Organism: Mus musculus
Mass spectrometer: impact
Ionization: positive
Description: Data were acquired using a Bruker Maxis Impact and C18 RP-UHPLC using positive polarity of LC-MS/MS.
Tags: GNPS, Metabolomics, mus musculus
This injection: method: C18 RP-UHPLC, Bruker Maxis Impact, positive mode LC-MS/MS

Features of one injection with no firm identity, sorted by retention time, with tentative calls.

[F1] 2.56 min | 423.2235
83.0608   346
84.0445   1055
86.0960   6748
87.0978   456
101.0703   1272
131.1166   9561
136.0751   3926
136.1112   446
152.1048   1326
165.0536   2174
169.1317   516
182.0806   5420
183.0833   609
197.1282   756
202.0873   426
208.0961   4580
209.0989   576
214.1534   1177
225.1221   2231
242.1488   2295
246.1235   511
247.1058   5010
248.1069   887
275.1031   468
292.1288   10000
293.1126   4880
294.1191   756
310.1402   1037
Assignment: [M+H]+ of C20H30N4O6; a weak lead is Leu-Gln-Tyr, CC(C)CC(N)C(=O)NC(CCC(N)=O)C(=O)NC(Cc1ccc(O)cc1)C(=O)O or something close to it. Likely class: Polypeptides.
Chance of each structure for C20H30N4O6 [M+H]+: Leu-Gln-Tyr, CC(C)CC(N)C(=O)NC(CCC(N)=O)C(=O)NC(Cc1ccc(O)cc1)C(=O)O (0.41); Ile-Gln-Tyr, CCC(C)C(N)C(=O)NC(CCC(N)=O)C(=O)NC(Cc1ccc(O)cc1)C(=O)O (0.16); not listed (0.43)

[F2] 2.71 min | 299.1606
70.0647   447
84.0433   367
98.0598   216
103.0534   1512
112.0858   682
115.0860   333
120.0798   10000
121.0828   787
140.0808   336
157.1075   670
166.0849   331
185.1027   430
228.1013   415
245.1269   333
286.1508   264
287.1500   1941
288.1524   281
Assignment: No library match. Candidate ion formulas, none certain: C14H23N2O5+, score 0.09. Small ions: 120.0798 C8H10N+, 103.0534 C8H7+.

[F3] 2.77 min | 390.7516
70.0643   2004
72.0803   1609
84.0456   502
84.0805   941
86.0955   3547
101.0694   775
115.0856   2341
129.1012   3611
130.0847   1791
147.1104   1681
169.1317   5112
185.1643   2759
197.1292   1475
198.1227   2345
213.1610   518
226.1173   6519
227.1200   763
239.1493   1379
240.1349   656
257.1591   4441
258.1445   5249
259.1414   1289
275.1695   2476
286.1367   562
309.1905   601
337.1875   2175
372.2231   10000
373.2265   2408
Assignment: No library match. No confident formula. Small ions: 115.0856 C5H11N2O+, 101.0694 C4H9N2O+, 86.0955 C5H12N+, 84.0805 C5H10N+, 72.0803 C4H10N+, 70.0643 C4H8N+.

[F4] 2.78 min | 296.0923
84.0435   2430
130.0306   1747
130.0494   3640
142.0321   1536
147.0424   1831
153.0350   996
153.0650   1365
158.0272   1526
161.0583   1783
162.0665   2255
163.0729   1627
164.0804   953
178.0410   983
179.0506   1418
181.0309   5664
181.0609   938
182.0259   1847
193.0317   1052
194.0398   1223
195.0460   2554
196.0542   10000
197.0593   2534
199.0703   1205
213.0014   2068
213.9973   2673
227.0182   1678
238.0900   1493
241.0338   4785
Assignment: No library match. No confident formula. Small ions: 130.0494 C5H8NO3+, 84.0435 C4H6NO+.

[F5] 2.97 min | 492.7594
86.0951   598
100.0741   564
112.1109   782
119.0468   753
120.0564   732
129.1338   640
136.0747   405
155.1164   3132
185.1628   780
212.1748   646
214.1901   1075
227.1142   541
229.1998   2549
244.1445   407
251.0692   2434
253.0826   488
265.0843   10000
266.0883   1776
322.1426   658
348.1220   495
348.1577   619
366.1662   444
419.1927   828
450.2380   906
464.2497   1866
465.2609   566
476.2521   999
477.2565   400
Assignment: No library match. No confident formula. Small ions: 112.1109 C7H14N+, 86.0951 C5H12N+.

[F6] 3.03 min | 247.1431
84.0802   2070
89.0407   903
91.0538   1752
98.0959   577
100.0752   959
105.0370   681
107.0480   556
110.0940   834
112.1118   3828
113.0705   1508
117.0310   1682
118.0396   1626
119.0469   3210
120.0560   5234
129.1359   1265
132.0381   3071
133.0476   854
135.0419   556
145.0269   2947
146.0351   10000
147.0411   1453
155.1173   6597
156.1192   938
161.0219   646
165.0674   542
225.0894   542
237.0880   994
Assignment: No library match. Candidate ion formulas, none certain: C14H19N2O2+, score 0.22. Small ions: 113.0705 C5H9N2O+, 112.1118 C7H14N+, 98.0959 C6H12N+, 91.0538 C7H7+, 84.0802 C5H10N+.

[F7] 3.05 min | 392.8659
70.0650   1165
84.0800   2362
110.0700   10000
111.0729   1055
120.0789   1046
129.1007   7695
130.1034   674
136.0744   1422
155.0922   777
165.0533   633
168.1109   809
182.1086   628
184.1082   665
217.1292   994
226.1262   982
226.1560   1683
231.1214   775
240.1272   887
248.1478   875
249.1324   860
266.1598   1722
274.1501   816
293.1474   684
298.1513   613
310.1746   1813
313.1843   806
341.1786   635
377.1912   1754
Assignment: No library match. No confident formula. Small ions: 84.0800 C5H10N+, 70.0650 C4H8N+.

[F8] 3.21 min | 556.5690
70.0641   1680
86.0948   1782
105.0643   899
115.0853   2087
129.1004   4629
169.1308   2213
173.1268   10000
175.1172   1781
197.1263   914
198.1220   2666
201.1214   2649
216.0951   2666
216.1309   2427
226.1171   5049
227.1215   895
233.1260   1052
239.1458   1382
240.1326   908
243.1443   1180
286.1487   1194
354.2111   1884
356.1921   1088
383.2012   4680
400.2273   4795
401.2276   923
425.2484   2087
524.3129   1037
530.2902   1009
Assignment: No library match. No confident formula. Small ions: 115.0853 C5H11N2O+, 105.0643 C3H9N2O2+, 86.0948 C5H12N+, 70.0641 C4H8N+.

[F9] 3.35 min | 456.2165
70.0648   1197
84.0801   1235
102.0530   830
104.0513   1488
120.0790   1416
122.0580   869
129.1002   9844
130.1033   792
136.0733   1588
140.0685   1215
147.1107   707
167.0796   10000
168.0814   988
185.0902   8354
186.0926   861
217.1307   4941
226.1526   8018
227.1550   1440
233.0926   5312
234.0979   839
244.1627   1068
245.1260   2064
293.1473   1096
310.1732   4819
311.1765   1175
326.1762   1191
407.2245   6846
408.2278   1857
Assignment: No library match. No confident formula. Small ions: 84.0801 C5H10N+, 70.0648 C4H8N+.

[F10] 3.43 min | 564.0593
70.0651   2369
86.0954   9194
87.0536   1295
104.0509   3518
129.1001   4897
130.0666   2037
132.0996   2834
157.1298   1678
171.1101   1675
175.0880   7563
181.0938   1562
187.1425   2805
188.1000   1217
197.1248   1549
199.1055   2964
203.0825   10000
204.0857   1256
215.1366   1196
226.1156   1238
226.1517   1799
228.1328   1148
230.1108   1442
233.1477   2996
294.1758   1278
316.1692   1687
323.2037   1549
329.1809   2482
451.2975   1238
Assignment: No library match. No confident formula. Small ions: 87.0536 C3H7N2O+, 86.0954 C5H12N+, 70.0651 C4H8N+.

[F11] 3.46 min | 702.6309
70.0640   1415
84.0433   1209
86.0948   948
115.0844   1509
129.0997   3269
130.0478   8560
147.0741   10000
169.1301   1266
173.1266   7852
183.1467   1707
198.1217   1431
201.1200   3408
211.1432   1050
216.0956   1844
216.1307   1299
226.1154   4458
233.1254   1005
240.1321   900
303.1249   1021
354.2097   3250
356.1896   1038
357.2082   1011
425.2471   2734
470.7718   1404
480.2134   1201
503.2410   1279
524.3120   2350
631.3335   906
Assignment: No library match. No confident formula. Small ions: 86.0948 C5H12N+, 70.0640 C4H8N+.

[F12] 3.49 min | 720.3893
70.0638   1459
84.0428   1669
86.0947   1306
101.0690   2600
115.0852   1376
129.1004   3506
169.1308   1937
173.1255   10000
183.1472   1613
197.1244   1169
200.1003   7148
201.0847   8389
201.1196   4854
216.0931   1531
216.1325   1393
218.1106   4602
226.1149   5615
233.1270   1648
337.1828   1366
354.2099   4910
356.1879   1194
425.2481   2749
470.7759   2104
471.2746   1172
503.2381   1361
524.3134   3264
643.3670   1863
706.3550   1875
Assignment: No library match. No confident formula. Small ions: 115.0852 C5H11N2O+, 70.0638 C4H8N+.

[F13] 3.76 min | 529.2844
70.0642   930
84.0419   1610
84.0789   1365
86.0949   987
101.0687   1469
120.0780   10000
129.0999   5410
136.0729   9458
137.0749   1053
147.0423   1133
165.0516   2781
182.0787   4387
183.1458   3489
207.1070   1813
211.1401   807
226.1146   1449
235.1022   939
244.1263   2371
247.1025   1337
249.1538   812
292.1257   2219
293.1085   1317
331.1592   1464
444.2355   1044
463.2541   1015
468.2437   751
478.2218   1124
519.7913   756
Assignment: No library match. No confident formula. Small ions: 86.0949 C5H12N+, 70.0642 C4H8N+.

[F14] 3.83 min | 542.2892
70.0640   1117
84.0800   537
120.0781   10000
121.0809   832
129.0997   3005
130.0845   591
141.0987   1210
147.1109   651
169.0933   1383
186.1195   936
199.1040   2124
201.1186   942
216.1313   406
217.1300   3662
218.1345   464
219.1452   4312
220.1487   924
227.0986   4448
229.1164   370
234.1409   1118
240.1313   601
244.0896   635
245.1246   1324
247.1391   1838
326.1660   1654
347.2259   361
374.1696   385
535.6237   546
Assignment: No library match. No confident formula. Small ions: 147.1109 C6H15N2O2+, 84.0800 C5H10N+, 70.0640 C4H8N+.

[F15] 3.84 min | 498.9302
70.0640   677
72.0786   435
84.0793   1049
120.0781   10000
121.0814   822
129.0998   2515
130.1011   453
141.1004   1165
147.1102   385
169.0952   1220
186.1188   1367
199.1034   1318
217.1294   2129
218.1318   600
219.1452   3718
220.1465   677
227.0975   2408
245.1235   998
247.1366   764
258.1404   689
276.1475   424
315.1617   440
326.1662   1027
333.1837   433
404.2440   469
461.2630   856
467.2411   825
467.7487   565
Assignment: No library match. No confident formula. Small ions: 84.0793 C5H10N+, 70.0640 C4H8N+.
